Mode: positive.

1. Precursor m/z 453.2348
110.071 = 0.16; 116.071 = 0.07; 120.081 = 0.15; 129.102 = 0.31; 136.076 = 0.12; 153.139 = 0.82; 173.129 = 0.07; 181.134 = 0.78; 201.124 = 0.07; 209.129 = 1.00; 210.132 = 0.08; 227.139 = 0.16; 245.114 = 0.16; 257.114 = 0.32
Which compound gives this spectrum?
Ion C21H33N4O7+, likely [M+H]+ of C21H32N4O7; structure open. Estimated probability 0.83. It comes off at 1.9 min.

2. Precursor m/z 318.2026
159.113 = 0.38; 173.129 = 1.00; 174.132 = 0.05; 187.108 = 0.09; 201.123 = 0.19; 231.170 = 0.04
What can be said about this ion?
Ion C14H28N3O5+, likely [M+H]+ of C14H27N3O5; structure open. Estimated probability 0.97. It comes off at 1.9 min.
Structure candidates for C14H27N3O5 [M+H]+, most likely first: Ser-Val-Leu, CC(C)CC(NC(=O)C(NC(=O)C(N)CO)C(C)C)C(=O)O (0.25); Ser-Val-Ile, CCC(C)C(NC(=O)C(NC(=O)C(N)CO)C(C)C)C(=O)O (0.12); something else (0.63)

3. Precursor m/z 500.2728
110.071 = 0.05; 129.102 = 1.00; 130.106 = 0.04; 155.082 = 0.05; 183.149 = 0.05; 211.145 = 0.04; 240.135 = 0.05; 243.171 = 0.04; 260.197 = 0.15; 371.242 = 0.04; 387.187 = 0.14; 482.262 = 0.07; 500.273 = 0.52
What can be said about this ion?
Best ion formula, uncertain: C22H38N5O8+. Estimated probability 0.53. It comes off at 1.7 min.

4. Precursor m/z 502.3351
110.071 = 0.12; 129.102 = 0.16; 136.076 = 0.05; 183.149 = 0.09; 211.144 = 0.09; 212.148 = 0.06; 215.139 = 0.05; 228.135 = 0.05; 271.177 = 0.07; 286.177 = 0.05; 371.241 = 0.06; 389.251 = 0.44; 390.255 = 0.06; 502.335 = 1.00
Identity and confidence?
Ion C22H44N7O6+, likely [M+H]+ of C22H43N7O6; structure open. Estimated probability 0.74. It comes off at 1.9 min.

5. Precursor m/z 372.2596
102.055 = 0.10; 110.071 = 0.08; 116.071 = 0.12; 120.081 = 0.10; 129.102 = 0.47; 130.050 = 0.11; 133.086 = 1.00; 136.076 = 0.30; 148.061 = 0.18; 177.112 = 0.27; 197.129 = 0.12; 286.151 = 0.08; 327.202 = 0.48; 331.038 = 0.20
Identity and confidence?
Neutral losses: C2H7N to 327.202. Small ions: 148.061 C5H10NO4+, 136.076 C8H10NO+, 133.086 C6H13O3+, 130.050 C5H8NO3+, 116.071 C5H10NO2+, 110.071 C5H8N3+, 102.055 C4H8NO2+. It comes off at 2.0 min.

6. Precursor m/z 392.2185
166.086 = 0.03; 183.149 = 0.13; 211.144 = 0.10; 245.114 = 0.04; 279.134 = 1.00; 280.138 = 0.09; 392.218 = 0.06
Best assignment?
Tentatively Ile-Pro-Tyr, CCC(C)C(N)C(=O)N1CCCC1C(=O)NC(Cc1ccc(O)cc1)C(=O)O or a related isomer (C20H29N3O5, [M+H]+). Class: Carboxylic acids and derivatives. Estimated probability 0.52. It comes off at 2.1 min.
Structure candidates for C20H29N3O5 [M+H]+, most likely first: Ile-Pro-Tyr, CCC(C)C(N)C(=O)N1CCCC1C(=O)NC(Cc1ccc(O)cc1)C(=O)O (0.16); Leu-Pro-Tyr, CC(C)CC(N)C(=O)N1CCCC1C(=O)NC(Cc1ccc(O)cc1)C(=O)O (0.11); something else (0.73)

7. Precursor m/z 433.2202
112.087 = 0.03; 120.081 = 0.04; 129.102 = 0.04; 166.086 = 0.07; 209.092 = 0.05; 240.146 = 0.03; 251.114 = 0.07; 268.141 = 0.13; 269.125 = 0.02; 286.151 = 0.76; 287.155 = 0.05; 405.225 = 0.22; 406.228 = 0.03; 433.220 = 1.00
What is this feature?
Ion C20H29N6O5+, likely [M+H]+ of C20H28N6O5; structure open. Estimated probability 0.87. It comes off at 2.0 min.

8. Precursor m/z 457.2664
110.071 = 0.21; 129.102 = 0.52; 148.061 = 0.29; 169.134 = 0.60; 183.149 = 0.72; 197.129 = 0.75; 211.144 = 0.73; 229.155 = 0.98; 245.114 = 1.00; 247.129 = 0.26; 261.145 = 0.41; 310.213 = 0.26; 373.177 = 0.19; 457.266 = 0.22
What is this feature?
Ion C21H37N4O7+, likely [M+H]+ of C21H36N4O7; structure open. Estimated probability 0.85. It comes off at 1.8 min.

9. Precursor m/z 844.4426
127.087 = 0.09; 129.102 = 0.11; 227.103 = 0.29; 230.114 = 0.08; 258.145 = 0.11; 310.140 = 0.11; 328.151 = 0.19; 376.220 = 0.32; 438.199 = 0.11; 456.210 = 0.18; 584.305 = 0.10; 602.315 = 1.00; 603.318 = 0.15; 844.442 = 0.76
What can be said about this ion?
Best ion formula, uncertain: C36H62N9O14+. Estimated probability 0.68. It comes off at 1.9 min.

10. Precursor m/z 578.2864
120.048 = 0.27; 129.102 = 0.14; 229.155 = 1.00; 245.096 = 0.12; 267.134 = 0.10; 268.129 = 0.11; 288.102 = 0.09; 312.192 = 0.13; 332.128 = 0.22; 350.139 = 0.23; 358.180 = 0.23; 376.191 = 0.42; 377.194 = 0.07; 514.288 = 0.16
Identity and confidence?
Best ion formula, uncertain: C24H44N5O9S+. Estimated probability 0.59. It comes off at 1.8 min.

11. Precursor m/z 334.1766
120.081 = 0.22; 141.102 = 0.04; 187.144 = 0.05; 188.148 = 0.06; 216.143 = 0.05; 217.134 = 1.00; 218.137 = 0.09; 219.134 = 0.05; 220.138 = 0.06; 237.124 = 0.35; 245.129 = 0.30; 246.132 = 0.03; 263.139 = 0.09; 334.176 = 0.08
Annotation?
Tentatively Pro-Phe-Ala, CC(NC(=O)C(Cc1ccccc1)NC(=O)C1CCCN1)C(=O)O or a related isomer (C17H23N3O4, [M+H]+). Class: Polypeptides. Estimated probability 0.52. It comes off at 2.0 min.
Structure candidates for C17H23N3O4 [M+H]+, most likely first: Pro-Phe-Ala, CC(NC(=O)C(Cc1ccccc1)NC(=O)C1CCCN1)C(=O)O (0.38); something else (0.62)

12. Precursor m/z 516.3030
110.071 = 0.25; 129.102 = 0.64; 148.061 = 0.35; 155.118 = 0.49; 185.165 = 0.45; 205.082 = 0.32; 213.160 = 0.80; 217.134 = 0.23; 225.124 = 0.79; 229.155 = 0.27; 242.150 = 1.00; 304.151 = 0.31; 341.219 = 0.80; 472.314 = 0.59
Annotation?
Ranked ion formulas (unconfirmed): C23H42N5O8+ (100% of fragment height). Neutral losses: CO2 to 472.314. Small ions: 155.118 C8H15N2O+, 148.061 C5H10NO4+, 110.071 C5H8N3+. It comes off at 1.8 min.

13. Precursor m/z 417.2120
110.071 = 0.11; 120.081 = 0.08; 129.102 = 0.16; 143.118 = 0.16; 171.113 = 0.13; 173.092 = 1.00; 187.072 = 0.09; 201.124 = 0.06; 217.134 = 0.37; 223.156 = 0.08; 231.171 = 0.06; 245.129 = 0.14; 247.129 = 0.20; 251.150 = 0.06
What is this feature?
Ion C21H29N4O5+, likely [M+H]+ of C21H28N4O5; structure open. This scan alone may not settle the call. Estimated probability 0.86. It comes off at 2.1 min.
Structure candidates for C21H28N4O5 [M+H]+, most likely first: O=C(O)CNC(=O)C1CCCN1C(=O)C(Cc1ccccc1)NC(=O)C1CCCN1 (0.42); something else (0.58)

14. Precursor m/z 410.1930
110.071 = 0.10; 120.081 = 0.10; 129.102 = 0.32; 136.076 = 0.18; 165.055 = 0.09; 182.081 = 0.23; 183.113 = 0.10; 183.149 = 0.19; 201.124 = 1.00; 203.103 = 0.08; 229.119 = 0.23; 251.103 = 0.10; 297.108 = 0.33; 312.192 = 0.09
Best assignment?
Tentatively Ile-Asp-Tyr, CCC(C)C(N)C(=O)NC(CC(=O)O)C(=O)NC(Cc1ccc(O)cc1)C(=O)O or a related isomer (C19H27N3O7, [M+H]+). Class: Polypeptides. Estimated probability 0.51. It comes off at 1.9 min.

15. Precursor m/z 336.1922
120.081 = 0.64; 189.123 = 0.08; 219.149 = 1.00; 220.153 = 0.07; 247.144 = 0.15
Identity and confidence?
Tentatively Phe-Val-Ala, CC(NC(=O)C(NC(=O)C(N)Cc1ccccc1)C(C)C)C(=O)O or a related isomer (C17H25N3O4, [M+H]+). Estimated probability 0.51. It comes off at 1.7 min.
Structure candidates for C17H25N3O4 [M+H]+, most likely first: Phe-Val-Ala, CC(NC(=O)C(NC(=O)C(N)Cc1ccccc1)C(C)C)C(=O)O (0.35); something else (0.65)

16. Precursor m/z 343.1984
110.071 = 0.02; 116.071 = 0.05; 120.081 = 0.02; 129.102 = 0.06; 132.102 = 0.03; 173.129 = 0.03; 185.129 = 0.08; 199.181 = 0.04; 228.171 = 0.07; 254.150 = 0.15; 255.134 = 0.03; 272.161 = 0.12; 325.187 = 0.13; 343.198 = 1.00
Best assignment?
Best ion formula, uncertain: C15H27N4O5+. Estimated probability 0.81. It comes off at 2.1 min.

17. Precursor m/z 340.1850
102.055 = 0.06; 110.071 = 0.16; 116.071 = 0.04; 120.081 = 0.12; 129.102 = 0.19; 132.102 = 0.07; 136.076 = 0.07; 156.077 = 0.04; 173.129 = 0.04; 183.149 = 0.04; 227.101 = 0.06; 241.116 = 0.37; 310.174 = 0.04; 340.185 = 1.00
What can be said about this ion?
Best ion formula, uncertain: C14H27N3NaO5+. This scan alone may not settle the call. Estimated probability 0.81. It comes off at 1.9 min.

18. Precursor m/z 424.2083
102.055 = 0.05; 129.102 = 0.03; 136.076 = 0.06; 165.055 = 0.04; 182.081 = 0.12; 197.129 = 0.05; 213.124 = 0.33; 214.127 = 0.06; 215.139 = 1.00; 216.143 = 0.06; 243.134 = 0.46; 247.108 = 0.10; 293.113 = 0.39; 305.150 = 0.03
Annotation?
Tentatively Ile-Tyr-Glu, CCC(C)C(N)C(=O)NC(Cc1ccc(O)cc1)C(=O)NC(CCC(=O)O)C(=O)O or a related isomer (C20H29N3O7, [M+H]+). Estimated probability 0.52. It comes off at 2.0 min.

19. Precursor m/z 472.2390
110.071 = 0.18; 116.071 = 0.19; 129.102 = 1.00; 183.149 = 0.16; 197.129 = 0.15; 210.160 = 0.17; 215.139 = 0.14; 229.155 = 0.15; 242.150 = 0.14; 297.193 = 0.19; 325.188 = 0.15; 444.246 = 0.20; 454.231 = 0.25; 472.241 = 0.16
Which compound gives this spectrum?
Best ion formula, uncertain: C20H34N5O8+. This scan alone may not settle the call. Estimated probability 0.77. It comes off at 1.6 min.

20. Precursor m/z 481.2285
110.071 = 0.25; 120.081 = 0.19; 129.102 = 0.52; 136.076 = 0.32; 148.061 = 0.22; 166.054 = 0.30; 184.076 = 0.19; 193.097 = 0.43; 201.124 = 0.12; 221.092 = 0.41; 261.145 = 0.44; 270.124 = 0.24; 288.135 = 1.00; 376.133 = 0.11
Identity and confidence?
Small ions: 148.061 C5H10NO4+, 136.076 C8H10NO+, 110.071 C5H8N3+. It comes off at 2.1 min.

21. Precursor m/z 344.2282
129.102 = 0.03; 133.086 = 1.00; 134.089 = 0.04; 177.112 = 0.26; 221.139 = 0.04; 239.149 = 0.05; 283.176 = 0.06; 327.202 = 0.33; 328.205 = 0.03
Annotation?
Likely heptaethylene glycol, OCCOCCOCCOCCOCCOCCOCCO (C14H30O8, [M+NH4]+). Class: Organooxygen compounds. Estimated probability 0.80. It comes off at 2.0 min.
Structure candidates for C14H30O8 [M+NH4]+, most likely first: heptaethylene glycol, OCCOCCOCCOCCOCCOCCOCCO (0.80); something else (0.20)

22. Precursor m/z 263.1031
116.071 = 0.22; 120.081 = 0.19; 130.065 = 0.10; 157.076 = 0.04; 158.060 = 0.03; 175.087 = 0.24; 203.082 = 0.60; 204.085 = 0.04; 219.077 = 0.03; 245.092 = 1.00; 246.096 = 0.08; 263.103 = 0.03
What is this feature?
Tentatively O=C(O)CC1NC(=O)C(Cc2ccccc2)NC1=O or a related isomer (C13H14N2O4, [M+H]+). Class: Carboxylic acids and derivatives. Estimated probability 0.65. It comes off at 1.9 min.
Structure candidates for C13H14N2O4 [M+H]+, most likely first: O=C(O)CC1NC(=O)C(Cc2ccccc2)NC1=O (0.65); something else (0.35)

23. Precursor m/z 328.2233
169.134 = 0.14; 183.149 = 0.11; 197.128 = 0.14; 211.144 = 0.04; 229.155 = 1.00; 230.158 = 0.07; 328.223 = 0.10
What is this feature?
Tentatively Diprotin B, CC(C)CC(NC(=O)C1CCCN1C(=O)C(N)C(C)C)C(=O)O or a related isomer (C16H29N3O4, [M+H]+). Class: Carboxylic acids and derivatives. Estimated probability 0.53. It comes off at 2.0 min.
Structure candidates for C16H29N3O4 [M+H]+, most likely first: Diprotin B, CC(C)CC(NC(=O)C1CCCN1C(=O)C(N)C(C)C)C(=O)O (0.40); CCC(C)C(NC(=O)C1CCCN1C(=O)C(N)C(C)C)C(=O)O (0.31); something else (0.29)

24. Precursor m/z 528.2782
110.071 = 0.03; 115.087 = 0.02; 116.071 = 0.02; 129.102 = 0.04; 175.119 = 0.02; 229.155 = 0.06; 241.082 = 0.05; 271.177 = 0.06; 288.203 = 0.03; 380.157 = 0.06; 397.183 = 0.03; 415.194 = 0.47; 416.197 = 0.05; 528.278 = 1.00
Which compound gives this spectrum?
Ion C22H38N7O8+, likely [M+H]+ of C22H37N7O8; structure open. Estimated probability 0.78. It comes off at 1.8 min.

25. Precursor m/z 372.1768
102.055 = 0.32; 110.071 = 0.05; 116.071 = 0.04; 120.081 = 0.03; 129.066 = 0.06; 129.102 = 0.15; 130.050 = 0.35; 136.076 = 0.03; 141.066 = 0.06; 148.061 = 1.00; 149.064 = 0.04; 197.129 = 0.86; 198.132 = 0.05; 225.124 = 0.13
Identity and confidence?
Ion C16H26N3O7+, likely [M+H]+ of C16H25N3O7; structure open. Estimated probability 0.89. It comes off at 1.9 min.
Structure candidates for C16H25N3O7 [M+H]+, most likely first: CC(C)CC(NC(=O)C1CCC(=O)N1)C(=O)NC(CCC(=O)O)C(=O)O (in silico) (0.11); CCC(C)C(NC(=O)C1CCC(=O)N1)C(=O)NC(CCC(=O)O)C(=O)O (in silico) (0.03); something else (0.86)

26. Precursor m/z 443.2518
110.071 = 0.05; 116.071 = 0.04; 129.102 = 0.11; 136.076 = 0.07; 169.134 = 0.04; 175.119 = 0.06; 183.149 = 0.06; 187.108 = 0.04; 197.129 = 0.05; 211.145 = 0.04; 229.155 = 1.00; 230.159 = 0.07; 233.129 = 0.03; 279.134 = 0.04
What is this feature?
Best ion formula, uncertain: C20H35N4O7+. This scan alone may not settle the call. Estimated probability 0.67. It comes off at 2.1 min.

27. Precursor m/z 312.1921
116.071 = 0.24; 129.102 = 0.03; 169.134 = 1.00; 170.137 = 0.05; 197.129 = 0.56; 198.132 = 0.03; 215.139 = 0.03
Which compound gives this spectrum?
Tentatively Pro-Val-Pro, CC(C)C(NC(=O)C1CCCN1)C(=O)N1CCCC1C(=O)O or a related isomer (C15H25N3O4, [M+H]+). Class: Carboxylic acids and derivatives. Estimated probability 0.52. It comes off at 1.8 min.
Structure candidates for C15H25N3O4 [M+H]+, most likely first: Pro-Val-Pro, CC(C)C(NC(=O)C1CCCN1)C(=O)N1CCCC1C(=O)O (0.30); Val-pro-pro, CC(C)C(N)C(=O)N1CCCC1C(=O)N1CCCC1C(=O)O (0.11); something else (0.59)

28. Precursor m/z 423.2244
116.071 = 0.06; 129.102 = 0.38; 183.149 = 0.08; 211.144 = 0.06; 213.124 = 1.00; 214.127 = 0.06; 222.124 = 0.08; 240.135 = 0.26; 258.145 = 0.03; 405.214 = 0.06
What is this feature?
Tentatively Glu-Lys-Phe, NCCCCC(NC(=O)C(N)CCC(=O)O)C(=O)NC(Cc1ccccc1)C(=O)O or a related isomer (C20H30N4O6, [M+H]+). Estimated probability 0.51. It comes off at 1.8 min.
Structure candidates for C20H30N4O6 [M+H]+, most likely first: Glu-Lys-Phe, NCCCCC(NC(=O)C(N)CCC(=O)O)C(=O)NC(Cc1ccccc1)C(=O)O (0.22); something else (0.78)

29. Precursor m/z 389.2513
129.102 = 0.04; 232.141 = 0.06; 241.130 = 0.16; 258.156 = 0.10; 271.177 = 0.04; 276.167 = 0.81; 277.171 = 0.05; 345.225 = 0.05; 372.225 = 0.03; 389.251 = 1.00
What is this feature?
Best ion formula, uncertain: C16H33N6O5+. Estimated probability 0.67. It comes off at 1.9 min.

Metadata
Species: Pseudomonas sp. GM60
Instrument: Q Exactive
Run details: extract: methanol-water (1:1); method: C18 reverse phase, positive mode, Q Exactive; medium: R2A; strain: Pseudomonas sp. GM60; material: culture supernatant
Title: Populus trees 153 microbial isolates
Repository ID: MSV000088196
